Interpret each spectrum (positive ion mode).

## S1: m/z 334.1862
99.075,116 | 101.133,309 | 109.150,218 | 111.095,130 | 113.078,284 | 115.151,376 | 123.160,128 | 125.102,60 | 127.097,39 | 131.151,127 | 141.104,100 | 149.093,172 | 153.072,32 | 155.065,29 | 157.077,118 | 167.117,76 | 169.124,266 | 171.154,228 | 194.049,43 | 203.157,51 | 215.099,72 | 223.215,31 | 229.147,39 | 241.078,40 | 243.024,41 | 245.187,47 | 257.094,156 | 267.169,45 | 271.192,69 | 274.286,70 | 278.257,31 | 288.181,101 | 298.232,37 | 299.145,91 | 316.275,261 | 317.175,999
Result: Tentative composition C15H28NO7+. This scan alone may not settle the call. Some main peaks are unassigned, so the spectrum may be mixed. tR 122 s.

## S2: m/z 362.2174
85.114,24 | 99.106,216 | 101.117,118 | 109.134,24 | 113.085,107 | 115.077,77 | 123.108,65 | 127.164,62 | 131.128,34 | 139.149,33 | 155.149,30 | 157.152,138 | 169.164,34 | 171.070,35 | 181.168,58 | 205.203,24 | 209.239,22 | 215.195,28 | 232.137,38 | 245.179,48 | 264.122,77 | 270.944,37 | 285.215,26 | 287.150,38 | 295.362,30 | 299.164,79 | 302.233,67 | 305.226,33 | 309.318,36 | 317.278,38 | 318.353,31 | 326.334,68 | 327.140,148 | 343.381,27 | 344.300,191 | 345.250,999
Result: Ion formula C17H32NO7+; adduct and structure open. This scan alone may not settle the call. Some main peaks are unassigned, so the spectrum may be mixed. tR 123 s.

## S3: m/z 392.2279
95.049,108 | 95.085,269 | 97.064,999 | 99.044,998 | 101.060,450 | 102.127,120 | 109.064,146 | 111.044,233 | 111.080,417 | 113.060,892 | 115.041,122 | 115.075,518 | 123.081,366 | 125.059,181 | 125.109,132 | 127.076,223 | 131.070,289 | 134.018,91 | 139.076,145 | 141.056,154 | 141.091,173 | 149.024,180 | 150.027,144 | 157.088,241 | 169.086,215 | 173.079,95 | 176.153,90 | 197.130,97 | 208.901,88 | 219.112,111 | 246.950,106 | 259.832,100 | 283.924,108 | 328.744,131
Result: Tentative composition C18H34NO8+. tR 141 s.
Fragment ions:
  m/z 169.086 C9H13O3+
  m/z 149.024 C8H5O3+
  m/z 141.091 C8H13O2+
  m/z 139.076 C8H11O2+
  m/z 131.070 C6H11O3+
  m/z 127.076 C7H11O2+
  m/z 125.059 C7H9O2+
  m/z 123.081 C8H11O+
  m/z 115.075 C6H11O2+
  m/z 113.060 C6H9O2+
  m/z 111.080 C7H11O+
  m/z 111.044 C6H7O2+
  m/z 109.064 C7H9O+
  m/z 101.060 C5H9O2+
  m/z 99.044 C5H7O2+
  m/z 97.064 C6H9O+
  m/z 95.085 C7H11+
  m/z 95.049 C6H7O+

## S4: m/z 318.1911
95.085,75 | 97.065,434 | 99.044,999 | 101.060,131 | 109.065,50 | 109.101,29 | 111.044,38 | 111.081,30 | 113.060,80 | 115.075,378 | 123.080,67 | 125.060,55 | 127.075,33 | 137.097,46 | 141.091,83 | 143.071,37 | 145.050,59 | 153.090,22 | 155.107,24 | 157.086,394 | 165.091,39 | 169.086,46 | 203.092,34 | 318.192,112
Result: C15H28NO6+; most likely C15H24O6 as [M+NH4]+. No structure assigned. tR 123 s.
Possible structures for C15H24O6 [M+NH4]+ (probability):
  CC=COC1C(C2COC(C)(C)O2)OC2OC(C)(C)OC21 0.11
  none of these 0.89
Fragment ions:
  m/z 318.192 C15H28NO6+ precursor
  m/z 169.086 C9H13O3+
  m/z 157.086 C8H13O3+
  m/z 145.050 C6H9O4+
  m/z 141.091 C8H13O2+
  m/z 137.097 C9H13O+
  m/z 125.060 C7H9O2+
  m/z 123.080 C8H11O+
  m/z 115.075 C6H11O2+
  m/z 113.060 C6H9O2+
  m/z 109.065 C7H9O+
  m/z 101.060 C5H9O2+
  m/z 99.044 C5H7O2+
  m/z 97.065 C6H9O+
  m/z 95.085 C7H11+

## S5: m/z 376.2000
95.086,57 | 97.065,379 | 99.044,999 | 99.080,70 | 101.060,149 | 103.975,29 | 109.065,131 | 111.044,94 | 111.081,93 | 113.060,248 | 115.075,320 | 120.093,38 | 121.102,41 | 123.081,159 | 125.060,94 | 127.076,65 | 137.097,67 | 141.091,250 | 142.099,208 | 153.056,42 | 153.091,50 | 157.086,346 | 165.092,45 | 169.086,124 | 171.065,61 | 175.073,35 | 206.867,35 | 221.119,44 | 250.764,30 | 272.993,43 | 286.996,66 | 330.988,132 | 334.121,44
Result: By mass alone: 157.086 C8H13O3+, 141.091 C8H13O2+, 137.097 C9H13O+, 127.076 C7H11O2+, 125.060 C7H9O2+, 123.081 C8H11O+, 115.075 C6H11O2+, 113.060 C6H9O2+, 111.081 C7H11O+, 111.044 C6H7O2+, 109.065 C7H9O+, 101.060 C5H9O2+, 99.044 C5H7O2+, 97.065 C6H9O+, 95.086 C7H11+. No formula scored well. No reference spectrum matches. tR 127 s.

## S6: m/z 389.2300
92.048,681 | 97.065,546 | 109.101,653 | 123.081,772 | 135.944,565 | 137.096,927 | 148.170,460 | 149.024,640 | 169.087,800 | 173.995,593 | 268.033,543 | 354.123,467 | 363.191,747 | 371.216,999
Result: Tentative composition C21H34NaO5+. This scan alone may not settle the call. tR 119 s.

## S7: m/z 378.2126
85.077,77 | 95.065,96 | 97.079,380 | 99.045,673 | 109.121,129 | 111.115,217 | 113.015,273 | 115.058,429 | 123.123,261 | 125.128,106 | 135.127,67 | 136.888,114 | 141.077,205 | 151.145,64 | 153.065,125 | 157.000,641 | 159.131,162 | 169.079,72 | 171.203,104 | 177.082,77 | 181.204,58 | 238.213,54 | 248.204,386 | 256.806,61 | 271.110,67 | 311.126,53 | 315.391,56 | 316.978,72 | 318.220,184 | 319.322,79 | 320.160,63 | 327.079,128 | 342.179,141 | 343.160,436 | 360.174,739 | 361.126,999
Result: By mass alone: 141.077 C5H9N4O+, 99.045 C5H7O2+. No formula scored well. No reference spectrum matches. tR 122 s.

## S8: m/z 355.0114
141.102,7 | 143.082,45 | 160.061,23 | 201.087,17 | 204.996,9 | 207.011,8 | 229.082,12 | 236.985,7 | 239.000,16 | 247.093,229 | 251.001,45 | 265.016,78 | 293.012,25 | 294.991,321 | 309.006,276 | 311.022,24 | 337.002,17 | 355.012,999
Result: Mass differences fit CH2O2 to 309.006, C2H4O2 to 294.991. By mass alone: 143.082 C6H11N2O2+. Formula candidates: C9H17ClKN2O6S+ 0.09. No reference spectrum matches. tR 128 s.

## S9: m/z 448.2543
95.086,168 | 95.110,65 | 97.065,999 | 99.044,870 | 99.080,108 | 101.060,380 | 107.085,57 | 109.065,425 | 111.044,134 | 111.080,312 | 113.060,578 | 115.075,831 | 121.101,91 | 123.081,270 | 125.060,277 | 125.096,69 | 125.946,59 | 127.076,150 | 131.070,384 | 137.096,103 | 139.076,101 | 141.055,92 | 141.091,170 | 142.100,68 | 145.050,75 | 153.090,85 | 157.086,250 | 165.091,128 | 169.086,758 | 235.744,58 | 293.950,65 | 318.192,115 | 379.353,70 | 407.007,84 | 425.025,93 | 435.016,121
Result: Tentative composition C21H38NO9+. tR 130 s.
Fragment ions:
  m/z 318.192 C15H28NO6+
  m/z 169.086 C9H13O3+
  m/z 165.091 C10H13O2+
  m/z 157.086 C8H13O3+
  m/z 153.090 C9H13O2+
  m/z 145.050 C6H9O4+
  m/z 141.091 C8H13O2+
  m/z 141.055 C7H9O3+
  m/z 139.076 C8H11O2+
  m/z 137.096 C9H13O+
  m/z 131.070 C6H11O3+
  m/z 127.076 C7H11O2+
  m/z 125.096 C8H13O+
  m/z 125.060 C7H9O2+
  m/z 123.081 C8H11O+
  m/z 121.101 C9H13+
  m/z 115.075 C6H11O2+
  m/z 113.060 C6H9O2+
  m/z 111.080 C7H11O+
  m/z 111.044 C6H7O2+
  m/z 109.065 C7H9O+
  m/z 107.085 C8H11+
  m/z 101.060 C5H9O2+
  m/z 99.080 C6H11O+
  m/z 99.044 C5H7O2+
  m/z 97.065 C6H9O+
  m/z 95.086 C7H11+

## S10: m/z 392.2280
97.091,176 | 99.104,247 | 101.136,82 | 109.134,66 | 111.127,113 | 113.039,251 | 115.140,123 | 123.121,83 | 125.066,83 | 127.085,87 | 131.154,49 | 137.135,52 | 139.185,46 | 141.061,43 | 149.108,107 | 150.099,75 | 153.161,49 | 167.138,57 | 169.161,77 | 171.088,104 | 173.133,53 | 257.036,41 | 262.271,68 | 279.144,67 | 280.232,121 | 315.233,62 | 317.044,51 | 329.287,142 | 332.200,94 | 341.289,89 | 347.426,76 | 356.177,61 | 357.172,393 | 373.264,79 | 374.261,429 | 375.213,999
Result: Tentative composition C18H34NO8+. This scan alone may not settle the call. Some main peaks are unassigned, so the spectrum may be mixed. tR 125 s.

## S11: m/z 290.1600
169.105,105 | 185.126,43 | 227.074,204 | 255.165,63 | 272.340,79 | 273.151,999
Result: Ion formula C13H24NO6+; adduct and structure open. This scan alone may not settle the call. Some main peaks are unassigned, so the spectrum may be mixed. tR 141 s.

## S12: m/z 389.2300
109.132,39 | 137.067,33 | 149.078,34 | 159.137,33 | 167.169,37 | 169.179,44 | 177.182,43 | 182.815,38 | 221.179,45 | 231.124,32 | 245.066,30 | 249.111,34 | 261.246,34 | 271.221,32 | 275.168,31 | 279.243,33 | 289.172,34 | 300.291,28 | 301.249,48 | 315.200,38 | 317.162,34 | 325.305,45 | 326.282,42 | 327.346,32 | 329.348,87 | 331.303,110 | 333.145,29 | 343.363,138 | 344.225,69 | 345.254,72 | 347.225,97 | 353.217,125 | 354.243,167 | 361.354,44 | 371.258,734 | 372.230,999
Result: Tentative composition C21H34NaO5+. This scan alone may not settle the call. tR 119 s.

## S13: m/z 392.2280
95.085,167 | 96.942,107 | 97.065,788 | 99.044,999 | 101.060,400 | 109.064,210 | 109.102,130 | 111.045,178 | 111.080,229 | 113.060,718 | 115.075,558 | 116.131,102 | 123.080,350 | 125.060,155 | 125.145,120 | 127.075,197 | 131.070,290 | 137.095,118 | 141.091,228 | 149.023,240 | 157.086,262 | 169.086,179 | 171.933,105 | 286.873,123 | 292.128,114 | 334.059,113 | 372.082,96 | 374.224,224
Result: Tentative composition C18H34NO8+. tR 124 s.
Fragment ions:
  m/z 169.086 C9H13O3+
  m/z 157.086 C8H13O3+
  m/z 149.023 C8H5O3+
  m/z 141.091 C8H13O2+
  m/z 131.070 C6H11O3+
  m/z 127.075 C7H11O2+
  m/z 125.060 C7H9O2+
  m/z 123.080 C8H11O+
  m/z 115.075 C6H11O2+
  m/z 113.060 C6H9O2+
  m/z 111.080 C7H11O+
  m/z 111.045 C6H7O2+
  m/z 109.102 C8H13+
  m/z 109.064 C7H9O+
  m/z 101.060 C5H9O2+
  m/z 99.044 C5H7O2+
  m/z 97.065 C6H9O+
  m/z 95.085 C7H11+

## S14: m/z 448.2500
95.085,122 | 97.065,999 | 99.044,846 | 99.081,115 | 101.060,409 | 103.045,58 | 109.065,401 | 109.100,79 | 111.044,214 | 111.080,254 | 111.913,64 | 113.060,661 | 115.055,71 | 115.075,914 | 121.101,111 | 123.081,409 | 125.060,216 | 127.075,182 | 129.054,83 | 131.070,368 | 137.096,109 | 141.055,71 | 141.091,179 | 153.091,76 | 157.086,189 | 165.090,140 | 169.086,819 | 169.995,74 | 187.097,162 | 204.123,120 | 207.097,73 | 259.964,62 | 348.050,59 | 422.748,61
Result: By mass alone: 157.086 C8H13O3+, 141.091 C8H13O2+, 141.055 C7H9O3+, 131.070 C6H11O3+, 127.075 C7H11O2+, 125.060 C7H9O2+, 123.081 C8H11O+, 121.101 C9H13+, 115.075 C6H11O2+, 115.055 C9H7+, 113.060 C6H9O2+, 111.080 C7H11O+, 111.044 C6H7O2+, 109.065 C7H9O+, 101.060 C5H9O2+, 99.081 C6H11O+, 99.044 C5H7O2+, 97.065 C6H9O+, 95.085 C7H11+. Formula candidates: C25H38NO4S+ 0.13. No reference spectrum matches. tR 118 s.

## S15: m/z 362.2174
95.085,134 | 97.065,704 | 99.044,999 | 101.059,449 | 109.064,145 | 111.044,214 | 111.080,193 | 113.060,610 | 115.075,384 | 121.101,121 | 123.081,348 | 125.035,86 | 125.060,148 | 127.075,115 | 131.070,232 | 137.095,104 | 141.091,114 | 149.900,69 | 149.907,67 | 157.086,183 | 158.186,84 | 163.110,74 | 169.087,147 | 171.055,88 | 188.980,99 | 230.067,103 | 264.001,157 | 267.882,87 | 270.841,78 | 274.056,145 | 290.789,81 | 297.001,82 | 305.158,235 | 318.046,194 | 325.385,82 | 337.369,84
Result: C17H32NO7+; most likely C17H28O7 as [M+NH4]+. No structure assigned. tR 135 s.
Fragment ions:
  m/z 157.086 C8H13O3+
  m/z 141.091 C8H13O2+
  m/z 137.095 C9H13O+
  m/z 131.070 C6H11O3+
  m/z 127.075 C7H11O2+
  m/z 125.060 C7H9O2+
  m/z 123.081 C8H11O+
  m/z 121.101 C9H13+
  m/z 115.075 C6H11O2+
  m/z 113.060 C6H9O2+
  m/z 111.080 C7H11O+
  m/z 111.044 C6H7O2+
  m/z 109.064 C7H9O+
  m/z 101.059 C5H9O2+
  m/z 99.044 C5H7O2+
  m/z 97.065 C6H9O+
  m/z 95.085 C7H11+

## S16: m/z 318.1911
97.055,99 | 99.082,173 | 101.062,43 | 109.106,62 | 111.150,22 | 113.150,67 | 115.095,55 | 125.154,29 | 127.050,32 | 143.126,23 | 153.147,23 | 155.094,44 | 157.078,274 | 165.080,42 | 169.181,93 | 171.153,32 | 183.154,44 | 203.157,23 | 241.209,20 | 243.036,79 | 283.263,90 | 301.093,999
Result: Ion formula C15H28NO6+; adduct and structure open. This scan alone may not settle the call. Some main peaks are unassigned, so the spectrum may be mixed. tR 124 s.

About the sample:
Organism: Homo sapiens
Acquired on: LTQ Velos ETD
Method: LC-MS/MS lipidomics positive mode
Clinical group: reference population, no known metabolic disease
Material: blood plasma
Title: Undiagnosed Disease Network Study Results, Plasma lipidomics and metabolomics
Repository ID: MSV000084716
